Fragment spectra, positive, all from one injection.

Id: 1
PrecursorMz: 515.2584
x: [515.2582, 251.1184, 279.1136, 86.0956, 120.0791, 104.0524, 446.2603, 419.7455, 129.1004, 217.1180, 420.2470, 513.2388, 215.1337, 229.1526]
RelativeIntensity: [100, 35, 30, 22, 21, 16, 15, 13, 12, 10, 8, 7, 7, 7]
ion: ["precursor", null, null, "C5H12N+", "C8H10N+", null, null, null, "C6H13N2O+", null, "C22H34N3O5+ (loss of C3HN3O)", null, null, "C11H21N2O3+"]
Result: Tentative composition C25H35N6O6+. Another ion of the same compound would help confirm this. Retention 175 s.

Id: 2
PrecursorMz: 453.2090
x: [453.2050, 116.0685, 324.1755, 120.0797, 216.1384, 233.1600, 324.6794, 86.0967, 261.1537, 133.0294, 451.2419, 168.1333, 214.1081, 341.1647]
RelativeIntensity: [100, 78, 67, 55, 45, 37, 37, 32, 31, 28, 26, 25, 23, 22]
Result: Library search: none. Formula: undetermined. Fragments with one fitting formula: 120.0797 C8H10N+, 116.0685 C5H10NO2+, 86.0967 C5H12N+. Often a marker: 120.0797 (phenylalanine immonium), 86.0967 (leucine or isoleucine immonium); isomers are possible. Retention 221 s.

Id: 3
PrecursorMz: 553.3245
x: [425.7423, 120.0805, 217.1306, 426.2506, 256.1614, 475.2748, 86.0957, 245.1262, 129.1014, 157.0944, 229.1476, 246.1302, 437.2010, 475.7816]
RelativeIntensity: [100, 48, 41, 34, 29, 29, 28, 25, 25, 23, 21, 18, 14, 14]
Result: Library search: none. Formula: undetermined. Neutral losses: C6H6 to 475.2748. Fragments with one fitting formula: 120.0805 C8H10N+, 86.0957 C5H12N+. Often a marker: 120.0805 (phenylalanine immonium), 86.0957 (leucine or isoleucine immonium); isomers are possible. Retention 228 s.

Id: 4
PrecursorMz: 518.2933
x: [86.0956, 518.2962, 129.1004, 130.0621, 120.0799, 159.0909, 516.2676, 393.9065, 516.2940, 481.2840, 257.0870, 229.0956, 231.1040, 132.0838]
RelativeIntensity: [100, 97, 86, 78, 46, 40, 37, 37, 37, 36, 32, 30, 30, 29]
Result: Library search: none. Formula: undetermined. Fragments with one fitting formula: 120.0799 C8H10N+, 86.0956 C5H12N+. Often a marker: 120.0799 (phenylalanine immonium), 86.0956 (leucine or isoleucine immonium); isomers are possible. Retention 234 s.

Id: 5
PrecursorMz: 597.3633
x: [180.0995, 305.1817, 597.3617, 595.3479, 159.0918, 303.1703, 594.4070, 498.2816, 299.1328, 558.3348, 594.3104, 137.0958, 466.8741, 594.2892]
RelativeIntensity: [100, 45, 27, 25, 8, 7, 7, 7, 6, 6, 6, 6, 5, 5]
ion: ["C10H14NO2+", null, "precursor", null, null, null, null, "C29H40NO6+ (loss of C4H9N3)", "C12H19N4O5+", null, null, "C9H13O+", null, null]
Result: Tentatively Stercobilinogen, CCC1C(=O)NC(Cc2[nH]c(Cc3[nH]c(CC4NC(=O)C(C)C4CC)c(C)c3CCC(=O)O)c(CCC(=O)O)c2C)C1C (C33H48N4O6, [M+H]+). Likely class: Tetrapyrroles and derivatives. This scan alone may not settle the call. Retention 358 s.
Possible structures for C33H48N4O6 [M+H]+ (probability): Stercobilinogen, CCC1C(=O)NC(Cc2[nH]c(Cc3[nH]c(CC4NC(=O)C(C)C4CC)c(C)c3CCC(=O)O)c(CCC(=O)O)c2C)C1C 0.67; not listed 0.33

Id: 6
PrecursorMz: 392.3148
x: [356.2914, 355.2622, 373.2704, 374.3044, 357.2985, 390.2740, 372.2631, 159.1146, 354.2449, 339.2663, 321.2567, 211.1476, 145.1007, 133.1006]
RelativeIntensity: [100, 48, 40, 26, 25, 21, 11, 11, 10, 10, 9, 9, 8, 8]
ion: ["C24H38NO+ (loss of 2 H2O)", null, null, "C24H40NO2+ (loss of H2O)", null, null, null, "C12H15+", null, "C24H35O+ (loss of 2 H2O + NH3)", "C24H33+ (loss of H9NO3)", "C16H19+", "C11H13+", "C10H13+"]
Result: C24H42NO3+; most likely C24H41NO3 as [M+H]+. No structure assigned. Likely class: Steroids and steroid derivatives. Retention 360 s.
Possible structures for C24H41NO3 [M+H]+ (probability): CC(CCC(N)=O)C1CCC2C3CCC4CC(O)CCC4(C)C3CC(O)C12C 0.20; CC(CCC(N)=O)C1CCC2C3C(O)CC4CC(O)CCC4(C)C3CCC12C 0.13; not listed 0.67

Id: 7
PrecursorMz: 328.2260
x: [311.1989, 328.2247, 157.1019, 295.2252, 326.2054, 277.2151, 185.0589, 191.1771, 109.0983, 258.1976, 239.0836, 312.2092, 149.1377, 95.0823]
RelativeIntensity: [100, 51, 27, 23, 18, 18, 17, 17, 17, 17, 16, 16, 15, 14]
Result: Tentative composition C21H30NO2+. Retention 368 s.

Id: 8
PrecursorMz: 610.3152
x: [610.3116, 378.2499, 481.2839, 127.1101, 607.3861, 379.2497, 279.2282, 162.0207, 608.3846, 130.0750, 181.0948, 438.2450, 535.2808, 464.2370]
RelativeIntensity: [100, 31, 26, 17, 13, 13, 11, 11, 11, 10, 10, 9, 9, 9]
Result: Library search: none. Formula: undetermined. Neutral losses: C2H5NO2 to 535.2808. Retention 392 s.

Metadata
Sample origin: Mus musculus
Instrument: maXis
Preparation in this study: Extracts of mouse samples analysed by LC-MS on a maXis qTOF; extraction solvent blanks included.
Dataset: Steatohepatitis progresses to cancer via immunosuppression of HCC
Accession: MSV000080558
